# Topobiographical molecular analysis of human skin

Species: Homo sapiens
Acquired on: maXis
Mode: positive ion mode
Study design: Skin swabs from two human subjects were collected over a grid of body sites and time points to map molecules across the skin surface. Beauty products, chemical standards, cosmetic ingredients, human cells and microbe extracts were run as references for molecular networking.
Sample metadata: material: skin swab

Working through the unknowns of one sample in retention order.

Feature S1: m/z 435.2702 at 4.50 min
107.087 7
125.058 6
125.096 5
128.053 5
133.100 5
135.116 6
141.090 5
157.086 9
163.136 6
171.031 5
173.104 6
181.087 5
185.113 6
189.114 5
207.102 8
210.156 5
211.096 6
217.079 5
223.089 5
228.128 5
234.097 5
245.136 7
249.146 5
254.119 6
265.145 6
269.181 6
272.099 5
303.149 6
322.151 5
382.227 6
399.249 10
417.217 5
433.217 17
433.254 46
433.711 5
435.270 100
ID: Best ion formula, uncertain: C23H40NaO6+. This ion alone may not settle the call.

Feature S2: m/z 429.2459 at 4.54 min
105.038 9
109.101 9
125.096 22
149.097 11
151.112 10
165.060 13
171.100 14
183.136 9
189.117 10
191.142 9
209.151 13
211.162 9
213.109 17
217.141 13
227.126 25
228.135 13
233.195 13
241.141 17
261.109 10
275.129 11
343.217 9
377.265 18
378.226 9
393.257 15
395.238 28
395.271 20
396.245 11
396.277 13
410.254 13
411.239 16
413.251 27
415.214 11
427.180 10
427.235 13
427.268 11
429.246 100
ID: Best ion formula, uncertain: C22H37O8+. This ion alone may not settle the call.

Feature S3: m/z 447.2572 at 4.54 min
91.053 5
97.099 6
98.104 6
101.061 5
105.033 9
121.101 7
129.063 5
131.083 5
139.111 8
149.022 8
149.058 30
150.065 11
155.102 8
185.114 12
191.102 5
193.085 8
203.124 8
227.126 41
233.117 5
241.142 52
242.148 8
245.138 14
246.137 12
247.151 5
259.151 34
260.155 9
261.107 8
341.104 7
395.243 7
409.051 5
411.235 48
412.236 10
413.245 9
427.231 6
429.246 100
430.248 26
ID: Best ion formula, uncertain: C22H39O9+.
Peaks:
- 91.053 C7H7+
- 97.099 C7H13+
- 101.061 C5H9O2+
- 105.033 C7H5O+
- 121.101 C9H13+
- 131.083 C10H11+
- 139.111 C9H15O+
- 149.022 C8H5O3+
- 149.058 C9H9O2+
- 193.085 C11H13O3+
- 227.126 C12H19O4+
- 233.117 C14H17O3+
- 241.142 C13H21O4+
- 245.138 C12H21O5+
- 247.151 C12H23O5+
- 259.151 C13H23O5+
- 411.235 C22H35O7+ (2 H2O lost)
- 429.246 C22H37O8+ (H2O lost)
